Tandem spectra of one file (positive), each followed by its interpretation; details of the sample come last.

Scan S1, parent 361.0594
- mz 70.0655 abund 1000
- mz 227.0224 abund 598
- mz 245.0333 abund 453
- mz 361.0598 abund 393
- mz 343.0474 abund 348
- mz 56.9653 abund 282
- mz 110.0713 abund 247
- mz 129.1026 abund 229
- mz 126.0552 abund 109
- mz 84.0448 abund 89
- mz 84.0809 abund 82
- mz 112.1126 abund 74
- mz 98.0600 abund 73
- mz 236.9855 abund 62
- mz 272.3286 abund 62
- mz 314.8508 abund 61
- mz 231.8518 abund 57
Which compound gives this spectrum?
Small ions: 129.1026 C6H13N2O+, 126.0552 C6H8NO2+, 112.1126 C7H14N+, 110.0713 C5H8N3+, 98.0600 C5H8NO+, 84.0809 C5H10N+, 84.0448 C4H6NO+, 70.0655 C4H8N+. Often a marker: 110.0713 (histidine immonium), 70.0655 (proline immonium); isomers are possible. Tentative formulas, best first: C16H14N2O6P+, score 0.18. Observed at 1.5 min.

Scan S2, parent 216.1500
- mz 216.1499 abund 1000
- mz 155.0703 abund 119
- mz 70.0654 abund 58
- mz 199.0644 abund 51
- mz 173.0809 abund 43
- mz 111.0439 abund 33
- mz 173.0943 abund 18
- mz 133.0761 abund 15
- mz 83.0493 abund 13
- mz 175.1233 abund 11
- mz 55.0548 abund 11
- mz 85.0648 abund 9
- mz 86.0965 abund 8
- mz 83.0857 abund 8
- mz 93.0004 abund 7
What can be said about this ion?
Small ions: 133.0761 C8H9N2+, 86.0965 C5H12N+, 83.0857 C6H11+, 70.0654 C4H8N+, 55.0548 C4H7+. Often a marker: 70.0654 (proline immonium); isomers are possible. Observed at 2.7 min.

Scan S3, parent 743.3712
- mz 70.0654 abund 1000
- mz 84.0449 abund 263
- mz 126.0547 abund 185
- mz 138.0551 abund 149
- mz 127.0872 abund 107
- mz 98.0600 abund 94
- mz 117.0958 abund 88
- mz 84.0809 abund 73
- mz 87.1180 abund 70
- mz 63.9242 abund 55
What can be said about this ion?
Small ions: 138.0551 C7H8NO2+, 127.0872 C6H11N2O+, 98.0600 C5H8NO+, 84.0809 C5H10N+, 84.0449 C4H6NO+, 70.0654 C4H8N+. Often a marker: 84.0449 (glutamate or glutamine fragment), 70.0654 (proline immonium); isomers are possible. Observed at 2.2 min.

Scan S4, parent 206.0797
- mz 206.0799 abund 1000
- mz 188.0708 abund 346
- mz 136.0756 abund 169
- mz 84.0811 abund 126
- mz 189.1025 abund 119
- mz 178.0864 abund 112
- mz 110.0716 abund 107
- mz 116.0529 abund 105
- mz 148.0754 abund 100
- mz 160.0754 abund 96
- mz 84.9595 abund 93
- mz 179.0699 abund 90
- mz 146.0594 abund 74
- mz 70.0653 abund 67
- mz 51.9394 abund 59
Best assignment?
Losses from the precursor: HCN to 179.0699, CH2O2 to 160.0754, C2H4O2 to 146.0594. Small ions: 84.0811 C5H10N+, 70.0653 C4H8N+. Often a marker: 84.0811 (lysine or pipecolate immonium), 70.0653 (proline immonium); isomers are possible. Observed at 1.1 min.

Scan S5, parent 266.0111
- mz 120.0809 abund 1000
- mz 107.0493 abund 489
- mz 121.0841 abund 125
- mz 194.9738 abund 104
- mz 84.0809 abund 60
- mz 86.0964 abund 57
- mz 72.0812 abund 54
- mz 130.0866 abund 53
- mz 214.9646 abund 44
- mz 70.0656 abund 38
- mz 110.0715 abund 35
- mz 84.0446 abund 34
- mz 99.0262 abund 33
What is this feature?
Small ions: 107.0493 C7H7O+. Observed at 1.5 min.

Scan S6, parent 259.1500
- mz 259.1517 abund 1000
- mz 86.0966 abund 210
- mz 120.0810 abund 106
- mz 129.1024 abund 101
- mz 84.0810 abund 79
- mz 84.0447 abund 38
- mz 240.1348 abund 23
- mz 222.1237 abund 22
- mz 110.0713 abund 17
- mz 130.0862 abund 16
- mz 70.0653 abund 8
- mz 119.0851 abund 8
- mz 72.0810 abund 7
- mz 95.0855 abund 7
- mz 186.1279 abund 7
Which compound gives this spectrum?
Small ions: 110.0713 C5H8N3+. Observed at 2.5 min.

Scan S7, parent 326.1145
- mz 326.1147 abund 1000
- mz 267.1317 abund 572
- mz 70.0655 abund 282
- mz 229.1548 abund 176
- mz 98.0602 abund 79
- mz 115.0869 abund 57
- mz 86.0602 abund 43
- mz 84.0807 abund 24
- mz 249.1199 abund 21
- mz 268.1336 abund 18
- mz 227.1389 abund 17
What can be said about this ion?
Small ions: 115.0869 C5H11N2O+, 98.0602 C5H8NO+, 86.0602 C4H8NO+, 70.0655 C4H8N+. Often a marker: 70.0655 (proline immonium); isomers are possible. Tentative formulas, best first: C12H21N3NaO4S+, score 0.16. Observed at 1.7 min.

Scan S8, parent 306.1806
- mz 306.1806 abund 1000 "C16H24N3O3+ (precursor)"
- mz 70.0655 abund 633 "C4H8N+"
- mz 189.1026 abund 560 "C11H13N2O+"
- mz 207.1130 abund 284 "C11H15N2O2+ loss of C5H9NO"
- mz 270.1594 abund 210 "C16H20N3O+ loss of 2 H2O"
- mz 72.0811 abund 124 "C4H10N+"
- mz 84.0811 abund 122 "C5H10N+"
- mz 135.0927 abund 104 "C8H11N2+"
- mz 110.0712 abund 99 "C5H8N3+"
- mz 129.1021 abund 76 "C6H13N2O+"
- mz 86.0969 abund 72 "C5H12N+"
- mz 84.0445 abund 69 "C4H6NO+"
- mz 159.9421 abund 68
- mz 86.9779 abund 67
- mz 53.9735 abund 62
- mz 187.0753 abund 58 "C12H11O2+"
- mz 85.0642 abund 54 "C5H9O+"
Identity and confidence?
Likely formula C16H23N3O3 ([M+H]+, ion C16H24N3O3+). A better scan would help confirm this. (p = 0.84). Observed at 1.2 min.

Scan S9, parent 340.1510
- mz 86.0966 abund 1000 "C5H12N+"
- mz 70.0654 abund 312 "C4H8N+"
- mz 84.0446 abund 119 "C4H6NO+"
- mz 181.0613 abund 76 "C8H9N2O3+"
- mz 84.0810 abund 41 "C5H10N+"
What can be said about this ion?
Best ion formula, uncertain: C15H22N3O6+. (p = 0.58). Observed at 1.6 min.

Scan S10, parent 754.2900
- mz 138.0549 abund 1000 "C7H8NO2+"
- mz 276.1078 abund 644 "C11H18NO7+"
- mz 126.0551 abund 455 "C6H8NO2+"
- mz 168.0659 abund 359 "C8H10NO3+"
- mz 186.0761 abund 313 "C8H12NO4+"
- mz 84.0445 abund 86 "C4H6NO+"
- mz 144.0653 abund 80 "C6H10NO3+"
- mz 335.9848 abund 57 "C9H6NO13+"
- mz 260.0103 abund 40
- mz 66.0131 abund 39
- mz 70.0654 abund 37
- mz 76.0301 abund 35
Best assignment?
Tentatively CC(=O)NC1C(OC2C(CO)OC(O)C(NC(C)=O)C2OC(C)C(=O)O)OC(CO)C(OC2OC(CO)C(O)C(OC(C)C(=O)O)C2NC(C)=O)C1O or a related isomer (C30H49N3O20, [M+H-H2O]+). (p = 0.52). Observed at 0.8 min.
Structure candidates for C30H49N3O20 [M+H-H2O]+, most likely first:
CC(=O)NC1C(OC2C(CO)OC(O)C(NC(C)=O)C2OC(C)C(=O)O)OC(CO)C(OC2OC(CO)C(O)C(OC(C)C(=O)O)C2NC(C)=O)C1O (23%)
something else (77%)

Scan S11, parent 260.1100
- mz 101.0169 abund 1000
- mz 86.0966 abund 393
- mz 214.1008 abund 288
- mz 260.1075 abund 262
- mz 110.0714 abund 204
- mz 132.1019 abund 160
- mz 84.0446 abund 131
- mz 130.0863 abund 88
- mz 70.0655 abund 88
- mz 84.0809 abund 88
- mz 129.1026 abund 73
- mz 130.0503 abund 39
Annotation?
Best ion formula, uncertain: C15H18NOS+. The call may need more than this one scan. Observed at 1.0 min.

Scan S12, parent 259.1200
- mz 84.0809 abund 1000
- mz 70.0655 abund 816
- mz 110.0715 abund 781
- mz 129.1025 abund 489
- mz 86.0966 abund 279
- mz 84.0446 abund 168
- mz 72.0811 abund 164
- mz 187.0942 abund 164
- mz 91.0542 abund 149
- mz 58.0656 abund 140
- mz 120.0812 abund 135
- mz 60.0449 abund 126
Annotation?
Small ions: 129.1025 C6H13N2O+, 120.0812 C8H10N+, 110.0715 C5H8N3+, 91.0542 C7H7+, 86.0966 C5H12N+, 84.0809 C5H10N+, 84.0446 C4H6NO+, 72.0811 C4H10N+, 70.0655 C4H8N+, 60.0449 C2H6NO+, 58.0656 C3H8N+. Often a marker: 110.0715 (histidine immonium), 86.0966 (leucine or isoleucine immonium), 84.0809 (lysine or pipecolate immonium); isomers are possible. Tentative formulas, best first: C13H15N4O2+, score 0.25. Observed at 2.1 min.

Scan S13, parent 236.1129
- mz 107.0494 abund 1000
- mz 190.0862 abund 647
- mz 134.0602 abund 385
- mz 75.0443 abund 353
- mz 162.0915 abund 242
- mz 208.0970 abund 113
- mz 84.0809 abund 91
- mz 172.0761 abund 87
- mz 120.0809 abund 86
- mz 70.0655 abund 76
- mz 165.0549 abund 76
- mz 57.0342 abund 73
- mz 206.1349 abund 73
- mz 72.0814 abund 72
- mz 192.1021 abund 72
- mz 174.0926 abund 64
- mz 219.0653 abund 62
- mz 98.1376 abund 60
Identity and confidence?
Small ions: 84.0809 C5H10N+, 75.0443 C3H7O2+, 72.0814 C4H10N+, 70.0655 C4H8N+, 57.0342 C3H5O+. Observed at 1.8 min.

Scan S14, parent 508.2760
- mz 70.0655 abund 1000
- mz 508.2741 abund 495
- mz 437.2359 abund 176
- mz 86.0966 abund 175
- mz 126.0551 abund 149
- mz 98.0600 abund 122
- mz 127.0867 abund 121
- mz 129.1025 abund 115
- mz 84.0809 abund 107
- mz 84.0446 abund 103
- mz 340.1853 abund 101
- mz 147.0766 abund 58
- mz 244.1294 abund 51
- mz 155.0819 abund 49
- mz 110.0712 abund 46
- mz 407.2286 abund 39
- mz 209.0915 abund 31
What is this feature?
Small ions: 147.0766 C5H11N2O3+, 129.1025 C6H13N2O+, 127.0867 C6H11N2O+, 126.0551 C6H8NO2+, 98.0600 C5H8NO+, 86.0966 C5H12N+, 84.0809 C5H10N+, 84.0446 C4H6NO+, 70.0655 C4H8N+. Often a marker: 86.0966 (leucine or isoleucine immonium), 70.0655 (proline immonium); isomers are possible. Observed at 2.0 min.

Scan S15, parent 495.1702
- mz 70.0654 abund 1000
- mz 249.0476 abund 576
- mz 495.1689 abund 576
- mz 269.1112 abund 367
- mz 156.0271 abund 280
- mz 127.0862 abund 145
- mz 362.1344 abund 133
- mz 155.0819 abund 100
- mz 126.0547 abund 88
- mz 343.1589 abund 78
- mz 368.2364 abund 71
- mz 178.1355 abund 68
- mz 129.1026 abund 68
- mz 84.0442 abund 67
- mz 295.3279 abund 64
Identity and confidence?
Small ions: 155.0819 C7H11N2O2+, 129.1026 C6H13N2O+, 84.0442 C4H6NO+, 70.0654 C4H8N+. Often a marker: 70.0654 (proline immonium); isomers are possible. Observed at 1.6 min.

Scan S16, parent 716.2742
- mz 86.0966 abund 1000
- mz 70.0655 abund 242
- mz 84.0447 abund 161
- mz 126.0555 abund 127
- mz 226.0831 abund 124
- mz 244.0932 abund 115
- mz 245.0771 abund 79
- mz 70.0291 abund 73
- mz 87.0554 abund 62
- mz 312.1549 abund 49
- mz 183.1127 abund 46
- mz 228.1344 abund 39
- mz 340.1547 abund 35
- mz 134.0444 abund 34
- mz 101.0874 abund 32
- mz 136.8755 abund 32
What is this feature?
Small ions: 126.0555 C6H8NO2+, 87.0554 C3H7N2O+, 86.0966 C5H12N+, 84.0447 C4H6NO+, 70.0655 C4H8N+, 70.0291 C3H4NO+. Often a marker: 86.0966 (leucine or isoleucine immonium), 84.0447 (glutamate or glutamine fragment), 70.0655 (proline immonium); isomers are possible. Tentative formulas, best first: C27H46N3O19+, score 0.10. Observed at 1.9 min.

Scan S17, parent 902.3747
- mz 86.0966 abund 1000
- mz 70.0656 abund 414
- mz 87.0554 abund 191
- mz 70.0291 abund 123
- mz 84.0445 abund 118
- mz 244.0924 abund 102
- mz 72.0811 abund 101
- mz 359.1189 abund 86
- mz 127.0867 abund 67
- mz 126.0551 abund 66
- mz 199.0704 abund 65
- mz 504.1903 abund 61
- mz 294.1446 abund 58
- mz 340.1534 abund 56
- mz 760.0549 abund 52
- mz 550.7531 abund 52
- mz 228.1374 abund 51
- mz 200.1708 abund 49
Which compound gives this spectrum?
Small ions: 127.0867 C6H11N2O+, 126.0551 C6H8NO2+, 87.0554 C3H7N2O+, 86.0966 C5H12N+, 84.0445 C4H6NO+, 72.0811 C4H10N+, 70.0656 C4H8N+, 70.0291 C3H4NO+. Often a marker: 86.0966 (leucine or isoleucine immonium), 70.0656 (proline immonium); isomers are possible. Observed at 2.5 min.

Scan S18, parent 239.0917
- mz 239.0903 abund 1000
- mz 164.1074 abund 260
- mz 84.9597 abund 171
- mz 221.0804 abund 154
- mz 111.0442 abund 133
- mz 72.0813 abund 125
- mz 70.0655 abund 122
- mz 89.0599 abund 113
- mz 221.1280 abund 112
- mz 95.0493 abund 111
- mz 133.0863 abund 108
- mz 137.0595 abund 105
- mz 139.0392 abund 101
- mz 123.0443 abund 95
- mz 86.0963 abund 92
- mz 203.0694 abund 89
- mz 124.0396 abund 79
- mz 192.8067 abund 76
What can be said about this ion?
Losses from the precursor: H2O to 221.0804. Small ions: 139.0392 C7H7O3+, 133.0863 C6H13O3+, 123.0443 C7H7O2+, 111.0442 C6H7O2+, 95.0493 C6H7O+, 89.0599 C4H9O2+, 86.0963 C5H12N+, 72.0813 C4H10N+, 70.0655 C4H8N+. Often a marker: 133.0863 (polyethylene glycol unit), 89.0599 (polyethylene glycol unit), 86.0963 (leucine or isoleucine immonium); isomers are possible. Observed at 1.4 min.

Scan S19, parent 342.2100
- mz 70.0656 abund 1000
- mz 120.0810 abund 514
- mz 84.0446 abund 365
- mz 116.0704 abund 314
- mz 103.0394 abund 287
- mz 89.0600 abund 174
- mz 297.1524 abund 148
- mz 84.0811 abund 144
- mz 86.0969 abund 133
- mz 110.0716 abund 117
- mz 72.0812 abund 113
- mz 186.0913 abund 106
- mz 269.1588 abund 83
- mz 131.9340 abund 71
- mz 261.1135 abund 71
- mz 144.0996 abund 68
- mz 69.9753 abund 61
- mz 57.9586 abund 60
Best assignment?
Losses from the precursor: C2H7N to 297.1524. Tentative formulas, best first: C18H32NO3S+, score 0.90. If right, neutral C18H31NO3S, [M+H]+. If C18H32NO3S+: assigned ions: 297.1524 C16H25O3S+, 186.0913 C12H12NO+, 120.0810 C8H10N+, 116.0704 C5H10NO2+, 103.0394 C4H7O3+, 86.0969 C5H12N+, 84.0811 C5H10N+, 84.0446 C4H6NO+, 72.0812 C4H10N+, 70.0656 C4H8N+, 69.9753 C2NS+. Observed at 1.8 min.

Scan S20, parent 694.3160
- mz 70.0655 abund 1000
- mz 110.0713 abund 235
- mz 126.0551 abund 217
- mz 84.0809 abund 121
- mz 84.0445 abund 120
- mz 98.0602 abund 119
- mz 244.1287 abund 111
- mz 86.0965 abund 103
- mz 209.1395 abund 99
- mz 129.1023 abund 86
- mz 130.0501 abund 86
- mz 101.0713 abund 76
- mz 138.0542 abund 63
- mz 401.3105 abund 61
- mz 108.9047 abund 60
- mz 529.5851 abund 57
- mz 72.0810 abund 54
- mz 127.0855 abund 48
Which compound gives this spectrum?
Small ions: 130.0501 C5H8NO3+, 129.1023 C6H13N2O+, 126.0551 C6H8NO2+, 110.0713 C5H8N3+, 101.0713 C4H9N2O+, 98.0602 C5H8NO+, 86.0965 C5H12N+, 84.0809 C5H10N+, 84.0445 C4H6NO+, 72.0810 C4H10N+, 70.0655 C4H8N+. Often a marker: 110.0713 (histidine immonium), 70.0655 (proline immonium); isomers are possible. Observed at 2.4 min.

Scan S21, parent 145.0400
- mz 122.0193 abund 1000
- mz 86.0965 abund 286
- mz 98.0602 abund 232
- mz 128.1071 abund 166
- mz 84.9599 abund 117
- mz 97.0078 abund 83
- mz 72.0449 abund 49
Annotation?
Unknown. Observed at 1.0 min.

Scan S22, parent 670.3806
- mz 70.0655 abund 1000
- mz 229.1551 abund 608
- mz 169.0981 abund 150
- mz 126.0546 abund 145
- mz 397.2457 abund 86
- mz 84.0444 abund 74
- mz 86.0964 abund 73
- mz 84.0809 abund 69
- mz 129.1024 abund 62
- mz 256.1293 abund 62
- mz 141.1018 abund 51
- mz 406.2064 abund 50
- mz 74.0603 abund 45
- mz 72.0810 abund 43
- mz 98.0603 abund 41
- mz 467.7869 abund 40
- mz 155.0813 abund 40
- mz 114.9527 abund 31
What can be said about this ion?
Small ions: 129.1024 C6H13N2O+, 86.0964 C5H12N+, 84.0809 C5H10N+, 84.0444 C4H6NO+, 70.0655 C4H8N+. Often a marker: 70.0655 (proline immonium); isomers are possible. Observed at 2.6 min.

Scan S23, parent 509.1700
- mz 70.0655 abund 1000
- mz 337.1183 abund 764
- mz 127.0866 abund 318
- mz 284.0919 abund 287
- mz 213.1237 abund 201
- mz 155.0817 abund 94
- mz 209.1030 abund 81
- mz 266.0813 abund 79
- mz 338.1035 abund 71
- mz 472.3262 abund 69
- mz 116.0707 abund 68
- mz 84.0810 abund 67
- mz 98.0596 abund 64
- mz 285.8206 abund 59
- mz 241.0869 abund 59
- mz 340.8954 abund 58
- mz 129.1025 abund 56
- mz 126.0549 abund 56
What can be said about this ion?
Small ions: 155.0817 C7H11N2O2+, 129.1025 C6H13N2O+, 127.0866 C6H11N2O+, 126.0549 C6H8NO2+, 116.0707 C5H10NO2+, 84.0810 C5H10N+, 70.0655 C4H8N+. Often a marker: 70.0655 (proline immonium); isomers are possible. Tentative formulas, best first: C30H25N2O6+, score 0.16. Observed at 0.9 min.

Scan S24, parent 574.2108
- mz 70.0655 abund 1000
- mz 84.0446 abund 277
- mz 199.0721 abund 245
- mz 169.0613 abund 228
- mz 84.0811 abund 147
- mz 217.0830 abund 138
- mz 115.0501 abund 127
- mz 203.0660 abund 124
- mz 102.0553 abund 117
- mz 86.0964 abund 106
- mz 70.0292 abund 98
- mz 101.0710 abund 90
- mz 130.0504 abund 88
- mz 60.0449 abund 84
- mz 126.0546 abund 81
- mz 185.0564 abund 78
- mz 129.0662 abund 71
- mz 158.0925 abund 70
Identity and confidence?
Small ions: 169.0613 C7H9N2O3+, 158.0925 C6H12N3O2+, 130.0504 C5H8NO3+, 129.0662 C5H9N2O2+, 115.0501 C4H7N2O2+, 102.0553 C4H8NO2+, 101.0710 C4H9N2O+, 86.0964 C5H12N+, 84.0811 C5H10N+, 84.0446 C4H6NO+, 70.0655 C4H8N+, 70.0292 C3H4NO+, 60.0449 C2H6NO+. Often a marker: 84.0446 (glutamate or glutamine fragment), 70.0655 (proline immonium); isomers are possible. Observed at 1.9 min.

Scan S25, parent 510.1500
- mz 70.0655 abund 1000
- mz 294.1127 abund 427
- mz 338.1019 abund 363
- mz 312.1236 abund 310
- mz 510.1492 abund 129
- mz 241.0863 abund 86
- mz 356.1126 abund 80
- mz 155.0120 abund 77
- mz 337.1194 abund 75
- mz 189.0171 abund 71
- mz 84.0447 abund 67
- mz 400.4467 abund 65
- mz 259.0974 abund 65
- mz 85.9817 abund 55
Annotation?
Small ions: 84.0447 C4H6NO+, 70.0655 C4H8N+. Often a marker: 70.0655 (proline immonium); isomers are possible. Observed at 1.0 min.

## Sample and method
Organism: Homo sapiens
MS platform: Q Exactive
Sample metadata: material: saliva; time: 10:00 h; extract: 80% methanol
Study: SEED - Saliva Dataset
